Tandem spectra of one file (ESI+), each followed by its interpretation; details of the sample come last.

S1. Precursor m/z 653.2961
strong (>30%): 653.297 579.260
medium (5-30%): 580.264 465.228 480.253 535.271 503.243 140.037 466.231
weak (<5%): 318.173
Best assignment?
Likely formula C37H40N4O7 ([M+H]+, ion C37H41N4O7+). (p = 0.76). Retention time: 1012 s.
Structure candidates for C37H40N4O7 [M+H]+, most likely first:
- C=Cc1c2[nH]c(c1C)C=C1N=C(C(=C(O)C(=O)OC)C3=NC(=CC4=NC(=C2)C(C)=C4CC)C(C)=C3C(=O)OC)C(CCC(=O)OC)C1C, p=0.13
- not listed, p=0.87
Peaks:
- 480.253 C32H34NO3+
- 579.260 C34H35N4O5+
- 653.297 C37H41N4O7+ (precursor)

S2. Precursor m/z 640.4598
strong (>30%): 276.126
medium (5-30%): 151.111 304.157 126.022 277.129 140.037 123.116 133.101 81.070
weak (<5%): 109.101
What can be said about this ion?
Low-mass fragments fit 133.101 C10H13+, 123.116 C9H15+, 81.070 C6H9+. No formula scored well. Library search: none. Retention time: 1012 s.

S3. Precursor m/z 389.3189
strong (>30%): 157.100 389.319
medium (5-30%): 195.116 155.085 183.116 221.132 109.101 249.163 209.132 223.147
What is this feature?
Best ion formula, uncertain: C29H41+. This ion alone may not settle the call. (p = 0.74). Retention time: 1030 s.
Peaks:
- 109.101 C8H13+
- 155.085 C12H11+
- 157.100 C12H13+
- 183.116 C14H15+
- 195.116 C15H15+
- 209.132 C16H17+
- 221.132 C17H17+
- 223.147 C17H19+
- 249.163 C19H21+
- 389.319 C29H41+ (precursor)

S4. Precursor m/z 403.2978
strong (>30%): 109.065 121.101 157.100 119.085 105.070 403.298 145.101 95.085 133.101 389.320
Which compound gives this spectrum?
Formula candidates: C22H44O4P+, score 0.71. The first would be C22H43O4P as [M+H]+. Assuming C22H44O4P+: assigned ions: 157.100 C12H13+, 145.101 C11H13+, 133.101 C10H13+, 121.101 C9H13+, 119.085 C9H11+, 109.065 C7H9O+, 105.070 C8H9+, 95.085 C7H11+. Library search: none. Retention time: 1032 s.

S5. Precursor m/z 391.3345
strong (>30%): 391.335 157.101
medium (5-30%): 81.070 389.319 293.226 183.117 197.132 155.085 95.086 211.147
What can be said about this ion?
Best ion formula, uncertain: C29H43+. This ion alone may not settle the call. (p = 0.64). Retention time: 1038 s.
Peaks:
- 81.070 C6H9+
- 95.086 C7H11+
- 155.085 C12H11+
- 157.101 C12H13+
- 183.117 C14H15+
- 197.132 C15H17+
- 211.147 C16H19+
- 293.226 C22H29+
- 391.335 C29H43+ (precursor)

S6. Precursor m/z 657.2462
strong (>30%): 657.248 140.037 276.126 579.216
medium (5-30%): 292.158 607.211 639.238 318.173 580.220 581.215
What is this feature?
Losses from the precursor: H2O to 639.238. No formula scored well. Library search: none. Retention time: 1047 s.

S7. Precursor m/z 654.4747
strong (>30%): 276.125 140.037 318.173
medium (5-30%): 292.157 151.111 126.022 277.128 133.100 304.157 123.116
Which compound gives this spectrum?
Low-mass fragments fit 133.100 C10H13+, 123.116 C9H15+. No formula scored well. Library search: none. Retention time: 1053 s.

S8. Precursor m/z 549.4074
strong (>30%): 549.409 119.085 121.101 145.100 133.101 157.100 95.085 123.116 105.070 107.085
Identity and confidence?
Best ion formula, uncertain: C40H53O+. (p = 0.66). Retention time: 1054 s.
Peaks:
- 95.085 C7H11+
- 105.070 C8H9+
- 107.085 C8H11+
- 119.085 C9H11+
- 121.101 C9H13+
- 123.116 C9H15+
- 133.101 C10H13+
- 145.100 C11H13+
- 157.100 C12H13+
- 549.409 C40H53O+ (precursor)

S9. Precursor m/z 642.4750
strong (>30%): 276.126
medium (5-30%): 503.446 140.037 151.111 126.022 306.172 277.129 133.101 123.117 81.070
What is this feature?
Low-mass fragments fit 133.101 C10H13+, 123.117 C9H15+, 81.070 C6H9+. No formula scored well. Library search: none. Retention time: 1061 s.

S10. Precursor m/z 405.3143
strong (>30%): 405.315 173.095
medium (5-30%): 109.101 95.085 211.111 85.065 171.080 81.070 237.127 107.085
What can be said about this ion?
Best ion formula, uncertain: C29H41O+. (p = 0.59). Retention time: 1062 s.
Peaks:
- 81.070 C6H9+
- 85.065 C5H9O+
- 95.085 C7H11+
- 107.085 C8H11+
- 109.101 C8H13+
- 171.080 C12H11O+
- 173.095 C12H13O+
- 211.111 C15H15O+
- 237.127 C17H17O+
- 405.315 C29H41O+ (precursor)

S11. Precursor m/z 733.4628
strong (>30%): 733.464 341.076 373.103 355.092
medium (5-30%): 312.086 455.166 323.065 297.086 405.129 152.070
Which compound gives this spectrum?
No formula scored well. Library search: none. Retention time: 1064 s.

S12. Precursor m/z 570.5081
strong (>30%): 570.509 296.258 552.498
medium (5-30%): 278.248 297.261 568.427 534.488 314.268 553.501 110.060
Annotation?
A weak lead: Cer 34:1;O4, C34H67NO5, [M+H]+. (p = 0.77). Retention time: 1066 s.
Peaks:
- 110.060 C6H8NO+
- 278.248 C18H32NO+
- 296.258 C18H34NO2+
- 314.268 C18H36NO3+
- 534.488 C34H64NO3+
- 552.498 C34H66NO4+
- 570.509 C34H68NO5+ (precursor)

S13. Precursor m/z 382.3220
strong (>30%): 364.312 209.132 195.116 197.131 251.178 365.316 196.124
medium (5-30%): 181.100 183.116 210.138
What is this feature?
Losses from the precursor: H2O to 364.312. No formula scored well. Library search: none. Retention time: 1071 s.

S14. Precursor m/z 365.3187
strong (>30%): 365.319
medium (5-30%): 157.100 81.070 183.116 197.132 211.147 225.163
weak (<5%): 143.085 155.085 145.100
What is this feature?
Best ion formula, uncertain: C27H41+. Class: Steroids and steroid derivatives. (p = 0.70). Retention time: 1079 s.
Peaks:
- 81.070 C6H9+
- 143.085 C11H11+
- 145.100 C11H13+
- 155.085 C12H11+
- 157.100 C12H13+
- 183.116 C14H15+
- 197.132 C15H17+
- 211.147 C16H19+
- 225.163 C17H21+
- 365.319 C27H41+ (precursor)

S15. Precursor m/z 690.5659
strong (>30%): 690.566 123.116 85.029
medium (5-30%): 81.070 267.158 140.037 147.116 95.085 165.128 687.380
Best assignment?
Formula candidates: C42H76NO6+, score 0.84. Assuming C42H76NO6+: main product ions: 267.158 C15H23O4+, 165.128 C11H17O+, 147.116 C11H15+, 123.116 C9H15+, 95.085 C7H11+, 85.029 C4H5O2+, 81.070 C6H9+. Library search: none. Retention time: 1085 s.

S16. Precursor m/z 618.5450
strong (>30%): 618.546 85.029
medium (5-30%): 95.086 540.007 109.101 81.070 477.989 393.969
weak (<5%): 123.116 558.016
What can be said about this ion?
Low-mass fragments fit 123.116 C9H15+, 109.101 C8H13+, 95.086 C7H11+, 85.029 C4H5O2+, 81.070 C6H9+. No formula scored well. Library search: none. Retention time: 1094 s.

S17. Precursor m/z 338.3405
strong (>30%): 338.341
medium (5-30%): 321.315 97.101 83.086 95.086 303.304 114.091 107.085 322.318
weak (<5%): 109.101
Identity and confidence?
Likely formula C22H43NO ([M+H]+, ion C22H44NO+). Class: Fatty Acyls. (p = 0.95). Retention time: 1103 s.
Peaks:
- 83.086 C6H11+
- 95.086 C7H11+
- 97.101 C7H13+
- 107.085 C8H11+
- 109.101 C8H13+
- 114.091 C6H12NO+
- 303.304 C22H39+
- 321.315 C22H41O+
- 338.341 C22H44NO+ (precursor)

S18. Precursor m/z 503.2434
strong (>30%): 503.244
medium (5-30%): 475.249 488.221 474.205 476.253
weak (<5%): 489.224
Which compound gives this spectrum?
Best ion formula, uncertain: C32H31N4O2+. (p = 0.65). Retention time: 1105 s.
Peaks:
- 474.205 C30H26N4O2+•
- 475.249 C31H31N4O+
- 488.221 C31H28N4O2+•
- 503.244 C32H31N4O2+ (precursor)

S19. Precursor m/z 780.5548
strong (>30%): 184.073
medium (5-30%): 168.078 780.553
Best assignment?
Likely formula C44H78NO8P ([M+H]+, ion C44H79NO8P+). Class: Glycerophospholipids. This scan alone may not settle the call. (p = 0.87). Retention time: 1125 s.
Peaks:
- 168.078 C5H15NO3P+
- 184.073 C5H15NO4P+
- 780.553 C44H79NO8P+ (precursor)

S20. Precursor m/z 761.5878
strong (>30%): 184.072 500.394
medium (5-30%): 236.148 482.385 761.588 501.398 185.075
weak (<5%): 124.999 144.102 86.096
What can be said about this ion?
A weak lead: PC 34:1, C42H82NO8P, [M+H]+. The selected precursor is its M+1 isotope peak. (p = 0.68). Retention time: 1207 s.

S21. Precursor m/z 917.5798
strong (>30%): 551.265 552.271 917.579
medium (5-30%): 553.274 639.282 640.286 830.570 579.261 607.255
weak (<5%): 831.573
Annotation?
Best ion formula, uncertain: C56H77N4O7+. (p = 0.68). Retention time: 1264 s.
Structure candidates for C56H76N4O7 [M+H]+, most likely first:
- C=Cc1c(C)c2cc3nc(c4c5nc(cc6[nH]c(cc1[nH]2)c(C)c6CC)C(C)=C5C(=O)OC4(OC)C(=O)OC)C(CCC(=O)OCC=C(C)CCCC(C)CCCC(C)CCCC(C)C)C3C, p=0.09
- C=Cc1c2[nH]c(c1C)C=C1N=C(C(=C(O)C(=O)OC)C3=NC(=CC4=NC(=C2)C(C)=C4CC)C(C)=C3C(=O)OC)C(CCC(=O)OCC=C(C)CCCC(C)CCCC(C)CCCC(C)C)C1C, p=0.06
- not listed, p=0.85
Peaks:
- 551.265 C33H35N4O4+
- 552.271 C30H38N3O7+
- 579.261 C34H35N4O5+
- 607.255 C35H35N4O6+
- 639.282 C36H39N4O7+
- 917.579 C56H77N4O7+ (precursor)

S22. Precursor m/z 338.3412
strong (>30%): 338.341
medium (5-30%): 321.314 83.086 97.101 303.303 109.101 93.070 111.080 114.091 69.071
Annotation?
A weak lead: FA 22:1 amide, C22H43NO, [M+H]+. (p = 0.56). Retention time: 1279 s.
Peaks:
- 83.086 C6H11+
- 93.070 C7H9+
- 97.101 C7H13+
- 109.101 C8H13+
- 111.080 C7H11O+
- 114.091 C6H12NO+
- 303.303 C22H39+
- 321.314 C22H41O+
- 338.341 C22H44NO+ (precursor)

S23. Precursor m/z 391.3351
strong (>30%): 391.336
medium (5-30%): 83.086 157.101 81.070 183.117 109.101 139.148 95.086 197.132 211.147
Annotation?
Best ion formula, uncertain: C29H43+. (p = 0.51). Retention time: 1295 s.
Peaks:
- 81.070 C6H9+
- 83.086 C6H11+
- 95.086 C7H11+
- 109.101 C8H13+
- 139.148 C10H19+
- 157.101 C12H13+
- 183.117 C14H15+
- 197.132 C15H17+
- 211.147 C16H19+
- 391.336 C29H43+ (precursor)

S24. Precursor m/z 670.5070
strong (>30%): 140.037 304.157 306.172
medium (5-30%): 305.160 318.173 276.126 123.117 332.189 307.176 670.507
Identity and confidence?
Formula candidates: C38H72NO6S+, score 0.80. Assuming C38H72NO6S+: assigned ions: 332.189 C16H30NO4S+, 318.173 C15H28NO4S+, 306.172 C14H28NO4S+, 304.157 C14H26NO4S+, 276.126 C12H22NO4S+, 123.117 C9H15+. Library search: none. Retention time: 1297 s.

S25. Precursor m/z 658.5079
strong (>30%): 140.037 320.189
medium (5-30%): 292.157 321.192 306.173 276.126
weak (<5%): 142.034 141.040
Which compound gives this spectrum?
Formula candidates: C37H72NO6S+, score 0.60. Assuming C37H72NO6S+: assigned ions: 320.189 C15H30NO4S+, 306.173 C14H28NO4S+, 292.157 C13H26NO4S+, 276.126 C12H22NO4S+, 140.037 C3H10NO3S+. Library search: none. Retention time: 1300 s.

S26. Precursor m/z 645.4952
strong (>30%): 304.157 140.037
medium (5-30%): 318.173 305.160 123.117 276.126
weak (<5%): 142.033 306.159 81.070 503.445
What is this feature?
Low-mass fragments fit 123.117 C9H15+. Formula candidates: C35H70N2O6P+, score 0.15. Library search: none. Retention time: 1300 s.

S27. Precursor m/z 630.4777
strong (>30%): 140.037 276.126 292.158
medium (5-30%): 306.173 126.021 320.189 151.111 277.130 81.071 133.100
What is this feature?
Low-mass fragments fit 133.100 C10H13+, 81.071 C6H9+. No formula scored well. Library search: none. Retention time: 1301 s.

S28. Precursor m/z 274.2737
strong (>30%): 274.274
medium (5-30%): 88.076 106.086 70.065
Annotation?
Composition C16H36NO2+; not identified further. (p = 1.00). Retention time: 1456 s.
Structure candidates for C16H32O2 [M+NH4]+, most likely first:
- Palmitic acid, CCCCCCCCCCCCCCCC(=O)O, p=0.30
- Methyl pentadecanoate, CCCCCCCCCCCCCCC(=O)OC, p=0.07
- not listed, p=0.63
Peaks:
- 70.065 C4H8N+
- 88.076 C4H10NO+
- 106.086 C4H12NO2+
- 274.274 C16H36NO2+ (precursor)

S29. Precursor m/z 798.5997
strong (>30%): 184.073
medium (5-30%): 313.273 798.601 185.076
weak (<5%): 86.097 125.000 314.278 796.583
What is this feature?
Best ion formula, uncertain: C43H86NNaO8P+. This ion alone may not settle the call. (p = 0.51). Retention time: 1471 s.
Peaks:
- 313.273 C19H37O3+
- 798.601 C43H86NNaO8P+ (precursor)

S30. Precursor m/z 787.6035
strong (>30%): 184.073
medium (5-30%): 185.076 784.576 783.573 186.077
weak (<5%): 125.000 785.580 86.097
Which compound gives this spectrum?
Composition C44H85NO8P+; not identified further. Class: Glycerophospholipids. The selected precursor is its M+1 isotope peak. (p = 0.97). Retention time: 1477 s.

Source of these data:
Source: Lamellodysidea (sponge)
Study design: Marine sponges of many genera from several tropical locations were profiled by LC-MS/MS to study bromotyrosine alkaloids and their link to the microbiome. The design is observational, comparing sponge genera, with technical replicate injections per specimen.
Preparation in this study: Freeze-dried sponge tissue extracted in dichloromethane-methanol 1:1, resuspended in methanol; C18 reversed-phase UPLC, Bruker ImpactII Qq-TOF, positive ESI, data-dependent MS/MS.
Setting: Solomon Islands
Extract: dichloromethane-methanol (1:1)
Method: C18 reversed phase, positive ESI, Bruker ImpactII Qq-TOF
Material: frozen sponge tissue
Project: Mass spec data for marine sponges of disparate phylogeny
